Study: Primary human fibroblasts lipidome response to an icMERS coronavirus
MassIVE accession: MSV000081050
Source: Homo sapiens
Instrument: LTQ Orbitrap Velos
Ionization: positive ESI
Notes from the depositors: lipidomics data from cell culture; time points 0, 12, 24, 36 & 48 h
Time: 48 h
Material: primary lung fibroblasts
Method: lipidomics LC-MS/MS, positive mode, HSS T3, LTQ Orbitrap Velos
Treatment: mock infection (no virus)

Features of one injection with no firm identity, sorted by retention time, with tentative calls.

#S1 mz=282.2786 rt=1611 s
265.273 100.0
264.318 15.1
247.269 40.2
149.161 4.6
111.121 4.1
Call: Best ion formula, uncertain: C18H36NO+. Some main peaks are unassigned, so the spectrum may be mixed.

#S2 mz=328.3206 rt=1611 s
328.321 18.7 [C20H42NO2+ (precursor)]
310.310 100.0 [C20H40NO+ (loss of H2O)]
267.268 25.1 [C18H35O+ (loss of C2H7NO)]
Call: [M+H]+ of C20H41NO2; a weak lead is NAE 18:0, CCCCCCCCCCCCCCCCCC(=O)NCCO or something close to it. (p = 0.57).
Candidates for C20H41NO2 [M+H]+, with the chance of each: NAE 18:0, CCCCCCCCCCCCCCCCCC(=O)NCCO 19% | N-(hydroxymethyl)-N-methyloctadecanamide, CCCCCCCCCCCCCCCCCC(=O)N(C)CO 7% | something else 74%

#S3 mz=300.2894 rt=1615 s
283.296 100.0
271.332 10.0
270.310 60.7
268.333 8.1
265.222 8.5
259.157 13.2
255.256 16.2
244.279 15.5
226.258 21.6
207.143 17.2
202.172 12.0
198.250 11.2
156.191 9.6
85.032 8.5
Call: The ion is C18H38NO2+. Some main peaks are unassigned, so the spectrum may be mixed.

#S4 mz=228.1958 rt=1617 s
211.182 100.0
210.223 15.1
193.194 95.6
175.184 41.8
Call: The ion is C13H26NO2+. This scan alone may not settle the call. Some main peaks are unassigned, so the spectrum may be mixed.

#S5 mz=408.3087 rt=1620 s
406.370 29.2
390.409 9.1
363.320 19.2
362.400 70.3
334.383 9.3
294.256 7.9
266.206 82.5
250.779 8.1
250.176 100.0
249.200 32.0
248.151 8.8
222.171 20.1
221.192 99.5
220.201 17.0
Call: Best ion formula, uncertain: C24H42NO4+. This scan alone may not settle the call. Some main peaks are unassigned, so the spectrum may be mixed.

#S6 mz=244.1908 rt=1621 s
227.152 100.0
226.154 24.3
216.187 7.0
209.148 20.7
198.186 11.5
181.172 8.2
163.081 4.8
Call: Best ion formula, uncertain: C13H26NO3+.

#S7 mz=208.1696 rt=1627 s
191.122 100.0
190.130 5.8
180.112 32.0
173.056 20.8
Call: The ion is C13H22NO+. This scan alone may not settle the call. Some main peaks are unassigned, so the spectrum may be mixed.

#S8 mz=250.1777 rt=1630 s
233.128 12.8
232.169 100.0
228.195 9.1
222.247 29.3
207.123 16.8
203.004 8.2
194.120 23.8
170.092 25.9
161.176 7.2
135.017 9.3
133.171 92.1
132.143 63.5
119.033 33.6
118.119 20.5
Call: The ion is C13H25NNaO2+. Another ion of the same compound would help confirm this.

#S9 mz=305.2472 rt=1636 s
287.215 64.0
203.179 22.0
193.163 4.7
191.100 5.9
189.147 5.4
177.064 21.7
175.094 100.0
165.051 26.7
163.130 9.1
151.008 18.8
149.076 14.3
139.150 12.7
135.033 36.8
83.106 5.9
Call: Best ion formula, uncertain: C20H33O2+. Some main peaks are unassigned, so the spectrum may be mixed.

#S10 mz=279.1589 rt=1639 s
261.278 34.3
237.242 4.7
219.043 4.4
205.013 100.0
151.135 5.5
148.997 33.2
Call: The ion is C16H23O4+. This scan alone may not settle the call. Some main peaks are unassigned, so the spectrum may be mixed.

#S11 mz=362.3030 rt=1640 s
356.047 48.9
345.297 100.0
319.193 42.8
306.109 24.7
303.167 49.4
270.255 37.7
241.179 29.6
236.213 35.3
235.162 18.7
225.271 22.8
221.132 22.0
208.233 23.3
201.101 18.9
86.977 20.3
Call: The ion is C21H41NNaO2+. Another ion of the same compound would help confirm this.

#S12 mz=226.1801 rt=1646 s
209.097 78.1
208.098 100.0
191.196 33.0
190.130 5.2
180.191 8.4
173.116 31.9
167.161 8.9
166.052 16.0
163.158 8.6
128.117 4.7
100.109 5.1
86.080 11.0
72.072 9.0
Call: Best ion formula, uncertain: C13H24NO2+. This scan alone may not settle the call. Some main peaks are unassigned, so the spectrum may be mixed.

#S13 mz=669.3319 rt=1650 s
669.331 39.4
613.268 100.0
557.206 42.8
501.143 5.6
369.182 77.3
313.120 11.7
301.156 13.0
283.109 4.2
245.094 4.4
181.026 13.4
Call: Formula candidates: C41H46N2NaO5+ (100% of fragment height). Mass differences fit C4H8 to 613.268.

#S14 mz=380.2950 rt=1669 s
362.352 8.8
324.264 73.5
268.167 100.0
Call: The ion is C26H38NO+. This scan alone may not settle the call. Some main peaks are unassigned, so the spectrum may be mixed.

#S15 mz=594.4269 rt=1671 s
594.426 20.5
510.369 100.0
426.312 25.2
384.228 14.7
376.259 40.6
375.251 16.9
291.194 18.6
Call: Formula candidates: C36H56N3O4+ (98% of fragment height). Assuming C36H56N3O4+: fragments: 510.369 C31H48N3O3+, 426.312 C26H40N3O2+, 384.228 C22H30N3O3+, 376.259 C21H34N3O3+.

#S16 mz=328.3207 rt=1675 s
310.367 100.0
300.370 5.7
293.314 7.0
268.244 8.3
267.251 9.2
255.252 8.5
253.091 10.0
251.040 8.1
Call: The ion is C20H42NO2+. Some main peaks are unassigned, so the spectrum may be mixed.

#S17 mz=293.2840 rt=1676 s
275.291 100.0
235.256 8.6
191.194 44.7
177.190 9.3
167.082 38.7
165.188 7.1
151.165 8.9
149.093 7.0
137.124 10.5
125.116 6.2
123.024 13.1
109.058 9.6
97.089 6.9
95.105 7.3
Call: The ion is C20H37O+. This scan alone may not settle the call. Some main peaks are unassigned, so the spectrum may be mixed.

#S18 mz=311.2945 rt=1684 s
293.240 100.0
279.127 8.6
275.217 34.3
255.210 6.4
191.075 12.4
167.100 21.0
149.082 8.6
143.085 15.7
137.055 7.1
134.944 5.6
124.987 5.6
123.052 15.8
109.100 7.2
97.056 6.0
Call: Best ion formula, uncertain: C20H39O2+. Some main peaks are unassigned, so the spectrum may be mixed.

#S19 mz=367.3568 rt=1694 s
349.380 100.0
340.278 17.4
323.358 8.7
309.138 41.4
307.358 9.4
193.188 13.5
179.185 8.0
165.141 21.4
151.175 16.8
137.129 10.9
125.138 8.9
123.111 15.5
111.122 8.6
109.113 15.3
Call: Best ion formula, uncertain: C24H47O2+. Some main peaks are unassigned, so the spectrum may be mixed.

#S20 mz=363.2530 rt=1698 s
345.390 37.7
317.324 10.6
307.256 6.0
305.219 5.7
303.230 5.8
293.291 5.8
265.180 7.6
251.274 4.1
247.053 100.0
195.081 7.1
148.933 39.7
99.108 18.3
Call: Best ion formula, uncertain: C22H35O4+. Some main peaks are unassigned, so the spectrum may be mixed.

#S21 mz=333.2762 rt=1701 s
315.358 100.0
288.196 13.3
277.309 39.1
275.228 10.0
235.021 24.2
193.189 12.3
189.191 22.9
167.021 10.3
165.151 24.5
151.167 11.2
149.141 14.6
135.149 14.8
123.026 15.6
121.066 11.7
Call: Best ion formula, uncertain: C20H38NaO2+. Another ion of the same compound would help confirm this. Some main peaks are unassigned, so the spectrum may be mixed.

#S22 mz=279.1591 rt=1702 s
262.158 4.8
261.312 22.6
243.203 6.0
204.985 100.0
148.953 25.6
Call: The ion is C16H23O4+. This scan alone may not settle the call. Some main peaks are unassigned, so the spectrum may be mixed.

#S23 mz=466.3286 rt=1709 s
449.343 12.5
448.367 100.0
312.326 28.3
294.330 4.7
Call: The ion is C23H49NO6P+. This scan alone may not settle the call. Some main peaks are unassigned, so the spectrum may be mixed.

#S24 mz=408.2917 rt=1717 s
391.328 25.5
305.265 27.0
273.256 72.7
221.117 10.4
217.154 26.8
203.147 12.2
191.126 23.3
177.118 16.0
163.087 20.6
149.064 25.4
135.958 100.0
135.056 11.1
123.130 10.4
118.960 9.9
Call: The ion is C24H42NO2S+. This scan alone may not settle the call. Some main peaks are unassigned, so the spectrum may be mixed.

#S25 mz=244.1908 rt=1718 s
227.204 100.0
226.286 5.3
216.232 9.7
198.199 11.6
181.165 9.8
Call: Best ion formula, uncertain: C13H26NO3+. Some main peaks are unassigned, so the spectrum may be mixed.

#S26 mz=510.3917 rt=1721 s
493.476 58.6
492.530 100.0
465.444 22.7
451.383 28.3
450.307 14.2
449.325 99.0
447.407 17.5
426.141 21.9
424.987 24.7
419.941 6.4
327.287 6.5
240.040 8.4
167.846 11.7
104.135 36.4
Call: Best ion formula, uncertain: C26H57NO6P+.

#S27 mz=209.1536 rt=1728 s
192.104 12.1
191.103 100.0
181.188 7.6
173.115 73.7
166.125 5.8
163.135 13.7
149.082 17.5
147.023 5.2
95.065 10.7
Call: The ion is C13H21O2+. This scan alone may not settle the call. Some main peaks are unassigned, so the spectrum may be mixed.

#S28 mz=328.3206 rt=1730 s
328.321 100.0 [C20H42NO2+ (precursor)]
311.294 96.6 [C20H39O2+ (loss of NH3)]
310.310 30.9 [C20H40NO+ (loss of H2O)]
267.268 6.6 [C18H35O+ (loss of C2H7NO)]
123.117 5.4 [C9H15+]
109.101 8.0 [C8H13+]
97.101 6.3 [C7H13+]
95.085 10.8 [C7H11+]
Call: Likely NAE 18:0, CCCCCCCCCCCCCCCCCC(=O)NCCO or a close isomer (C20H41NO2, [M+H]+). (p = 0.70).
Candidates for C20H41NO2 [M+H]+, with the chance of each: NAE 18:0, CCCCCCCCCCCCCCCCCC(=O)NCCO 70% | something else 30%

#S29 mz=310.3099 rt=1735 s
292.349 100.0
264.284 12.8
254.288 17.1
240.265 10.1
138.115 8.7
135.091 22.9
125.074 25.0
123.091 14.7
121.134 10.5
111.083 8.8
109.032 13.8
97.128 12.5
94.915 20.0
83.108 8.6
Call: Best ion formula, uncertain: C20H40NO+. This scan alone may not settle the call.
